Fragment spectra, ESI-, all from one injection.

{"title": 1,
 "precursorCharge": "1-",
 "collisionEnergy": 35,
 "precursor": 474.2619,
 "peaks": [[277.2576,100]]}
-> The ion is C23H41NO7P-. A better scan would help confirm this. tR 4508 s.

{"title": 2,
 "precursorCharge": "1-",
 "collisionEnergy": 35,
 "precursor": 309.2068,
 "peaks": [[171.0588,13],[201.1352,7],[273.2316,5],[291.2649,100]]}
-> The ion is C18H29O4-. A better scan would help confirm this. Some main peaks are unassigned, so the spectrum may be mixed. tR 4510 s.

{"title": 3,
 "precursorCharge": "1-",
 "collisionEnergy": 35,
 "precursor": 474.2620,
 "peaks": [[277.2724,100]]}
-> The ion is C23H41NO7P-. A better scan would help confirm this. tR 4510 s.

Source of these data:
Listed for the study as a whole: Petroselinum crispum, blank sample
Instrument: LTQ-FT (Thermo Fisher Scientific)
This injection: tissue: shoot; cultivar: Paramount; organism: Petroselinum crispum
Title: LC-MS analysis of parsley
Repository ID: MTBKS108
